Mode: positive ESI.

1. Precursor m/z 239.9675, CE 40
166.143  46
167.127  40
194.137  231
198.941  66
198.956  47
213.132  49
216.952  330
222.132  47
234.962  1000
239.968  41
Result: Likely inorganic or metal-containing ion. Estimated probability 0.80. The spectrum may be mixed. RT = 1104 s

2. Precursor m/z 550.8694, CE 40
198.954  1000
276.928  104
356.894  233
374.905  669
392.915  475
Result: Likely inorganic or metal-containing ion. Estimated probability 0.80. The spectrum may be mixed. RT = 1105 s

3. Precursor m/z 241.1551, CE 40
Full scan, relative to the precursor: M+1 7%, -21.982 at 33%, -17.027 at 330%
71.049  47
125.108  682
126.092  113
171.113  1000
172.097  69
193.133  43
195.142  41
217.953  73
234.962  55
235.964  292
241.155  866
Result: Best ion formula, uncertain: C12H21N2O3+. Estimated probability 0.64. RT = 1105 s.
Annotated peaks: 71.049: C4H7O+; 125.108: C7H13N2+; 126.092: C7H12NO+; 171.113: C8H15N2O2+ loss of C4H6O; 172.097: C8H14NO3+ loss of C4H7N; 241.155: C12H21N2O3+ precursor

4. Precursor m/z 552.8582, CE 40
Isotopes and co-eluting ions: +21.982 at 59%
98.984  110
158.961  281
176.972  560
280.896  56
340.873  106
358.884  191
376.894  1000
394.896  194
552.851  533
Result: Likely inorganic or metal-containing ion. Estimated probability 0.80. RT = 1105 s

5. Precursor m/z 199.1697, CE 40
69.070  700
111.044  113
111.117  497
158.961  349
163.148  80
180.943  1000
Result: Ion formula C12H23O2+; adduct and structure open. The spectrum may be mixed. RT = 1106 s

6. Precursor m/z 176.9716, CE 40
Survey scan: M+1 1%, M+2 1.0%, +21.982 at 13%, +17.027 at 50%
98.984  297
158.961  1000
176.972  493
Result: Tentatively Medronic acid, O=P(O)(O)CP(=O)(O)O or a related isomer (CH6O6P2, [M+H]+). Class: Organic phosphonic acids and derivatives. Estimated probability 0.53. RT = 1107 s.
Candidates for CH6O6P2 [M+H]+, with the chance of each: Medronic acid, O=P(O)(O)CP(=O)(O)O: 47%; none of these: 53%
Annotated peaks: 158.961: CH5O5P2+ loss of H2O; 176.972: CH7O6P2+ precursor

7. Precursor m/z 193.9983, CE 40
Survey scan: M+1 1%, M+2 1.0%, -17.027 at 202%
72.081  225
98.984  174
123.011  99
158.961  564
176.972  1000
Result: [M+NH4]+ of CH6O6P2, probably Medronic acid, O=P(O)(O)CP(=O)(O)O. Class: Organic phosphonic acids and derivatives. Estimated probability 0.80. RT = 1107 s.
Candidates for CH6O6P2 [M+NH4]+, with the chance of each: Medronic acid, O=P(O)(O)CP(=O)(O)O: 80%; none of these: 20%
Annotated peaks: 158.961: CH5O5P2+ loss of H2O + NH3; 176.972: CH7O6P2+ loss of NH3

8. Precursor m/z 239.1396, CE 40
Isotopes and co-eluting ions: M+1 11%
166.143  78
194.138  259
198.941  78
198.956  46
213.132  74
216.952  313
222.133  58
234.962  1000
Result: Best ion formula, uncertain: C12H19N2O3+. The call may need more than this one scan. Some main peaks are unassigned, so the spectrum may be mixed. RT = 1107 s

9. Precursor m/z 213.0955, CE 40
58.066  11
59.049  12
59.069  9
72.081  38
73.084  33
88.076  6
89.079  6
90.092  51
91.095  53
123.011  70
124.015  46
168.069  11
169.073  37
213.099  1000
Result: By mass alone: 90.092 C4H12NO+, 88.076 C4H10NO+, 59.049 C3H7O+, 58.066 C3H8N+. No formula scored well. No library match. The spectrum may be mixed. RT = 1107 s

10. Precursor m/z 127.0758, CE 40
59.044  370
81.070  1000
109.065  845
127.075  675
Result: Likely formula C7H10O2 ([M+H]+, ion C7H11O2+). Estimated probability 0.78. The spectrum may be mixed. RT = 1107 s.
Candidates for C7H10O2 [M+H]+, with the chance of each: 1-Cyclohexene-1-carboxylic acid, O=C(O)C1=CCCCC1: 30%; none of these: 70%
Annotated peaks: 81.070: C6H9+ loss of CH2O2; 109.065: C7H9O+ loss of H2O; 127.075: C7H11O2+ precursor

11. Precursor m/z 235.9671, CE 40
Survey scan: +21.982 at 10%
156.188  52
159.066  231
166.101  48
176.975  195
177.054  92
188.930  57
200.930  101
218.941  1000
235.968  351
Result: Likely inorganic or metal-containing ion. Estimated probability 0.80. RT = 1108 s

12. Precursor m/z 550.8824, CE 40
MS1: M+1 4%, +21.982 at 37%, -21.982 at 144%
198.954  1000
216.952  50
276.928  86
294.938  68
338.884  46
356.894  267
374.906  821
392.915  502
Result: Likely inorganic or metal-containing ion. Estimated probability 0.80. RT = 1108 s

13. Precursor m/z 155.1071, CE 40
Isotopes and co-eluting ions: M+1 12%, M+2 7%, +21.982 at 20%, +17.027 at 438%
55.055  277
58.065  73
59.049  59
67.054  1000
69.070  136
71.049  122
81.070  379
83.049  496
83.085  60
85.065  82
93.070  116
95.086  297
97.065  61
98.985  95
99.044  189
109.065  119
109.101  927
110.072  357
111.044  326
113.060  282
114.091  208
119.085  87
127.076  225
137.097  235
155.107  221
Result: Likely formula C9H14O2 ([M+H]+, ion C9H15O2+). Estimated probability 0.89. RT = 1108 s.
Annotated peaks: 55.055: C4H7+; 59.049: C3H7O+ loss of C6H8O; 67.054: C5H7+ loss of C4H8O2; 69.070: C5H9+ loss of C4H6O2; 71.049: C4H7O+ loss of C5H8O; 81.070: C6H9+ loss of C3H6O2; 83.049: C5H7O+ loss of C4H8O; 83.085: C6H11+ loss of C3H4O2; 85.065: C5H9O+ loss of C4H6O; 93.070: C7H9+ loss of C2H6O2; 95.086: C7H11+ loss of C2H4O2; 97.065: C6H9O+ loss of C3H6O; 99.044: C5H7O2+ loss of C4H8; 109.065: C7H9O+ loss of C2H6O; 109.101: C8H13+ loss of CH2O2; 111.044: C6H7O2+ loss of C3H8; 113.060: C6H9O2+ loss of C3H6; 119.085: C9H11+ loss of 2 H2O; 127.076: C7H11O2+ loss of C2H4; 137.097: C9H13O+ loss of H2O; 155.107: C9H15O2+ precursor

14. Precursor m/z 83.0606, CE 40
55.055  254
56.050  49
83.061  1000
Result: Likely formula C4H6N2 ([M+H]+, ion C4H7N2+). RT = 1108 s

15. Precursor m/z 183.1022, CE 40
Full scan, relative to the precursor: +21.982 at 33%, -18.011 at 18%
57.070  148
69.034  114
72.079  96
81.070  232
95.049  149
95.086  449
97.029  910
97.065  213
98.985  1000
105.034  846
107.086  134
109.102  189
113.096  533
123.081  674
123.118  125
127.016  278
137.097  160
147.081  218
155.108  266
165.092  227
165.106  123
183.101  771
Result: Ion formula C10H15O3+; adduct and structure open. Estimated probability 1.00. RT = 1109 s.
Annotated peaks: 57.070: C4H9+; 69.034: C4H5O+; 81.070: C6H9+; 95.049: C6H7O+ loss of C4H8O2; 95.086: C7H11+ loss of C3H4O3; 97.029: C5H5O2+ loss of C5H10O; 97.065: C6H9O+ loss of C4H6O2; 105.034: C7H5O+ loss of C3H10O2; 107.086: C8H11+ loss of C2H4O3; 109.102: C8H13+ loss of C2H2O3; 113.096: C7H13O+ loss of C3H2O2; 123.081: C8H11O+ loss of C2H4O2; 137.097: C9H13O+ loss of CH2O2; 147.081: C10H11O+ loss of 2 H2O; 155.108: C9H15O2+ loss of CO; 165.092: C10H13O2+ loss of H2O; 183.101: C10H15O3+ precursor

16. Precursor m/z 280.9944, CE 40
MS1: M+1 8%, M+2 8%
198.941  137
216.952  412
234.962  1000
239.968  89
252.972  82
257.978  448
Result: Likely inorganic or metal-containing ion. Estimated probability 0.80. RT = 1109 s

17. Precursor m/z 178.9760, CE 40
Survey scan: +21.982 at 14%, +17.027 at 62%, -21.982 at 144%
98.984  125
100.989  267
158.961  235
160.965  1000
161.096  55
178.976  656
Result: Likely inorganic or metal-containing ion. Estimated probability 0.80. RT = 1110 s

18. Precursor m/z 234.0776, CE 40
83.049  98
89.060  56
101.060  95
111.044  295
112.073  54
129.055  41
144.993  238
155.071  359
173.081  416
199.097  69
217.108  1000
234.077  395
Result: Best ion formula, uncertain: C7H17NNaO4S+. The spectrum may be mixed. RT = 1110 s

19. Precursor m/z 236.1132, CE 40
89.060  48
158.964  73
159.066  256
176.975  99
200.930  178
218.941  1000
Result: Ion formula C9H18NO6+; adduct and structure open. Some main peaks are unassigned, so the spectrum may be mixed. The spectrum may be mixed. RT = 1111 s

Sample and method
Mass spectrometer: Thermo Q Exactive HF-X Orbitrap
Sample: run type: pooled QC; method: positive ion data-dependent MS/MS; material: Blood (serum); chromatography: HILIC; SeQuant ZIC- pHILIC (150 x 2.1mm,5um)
Dataset: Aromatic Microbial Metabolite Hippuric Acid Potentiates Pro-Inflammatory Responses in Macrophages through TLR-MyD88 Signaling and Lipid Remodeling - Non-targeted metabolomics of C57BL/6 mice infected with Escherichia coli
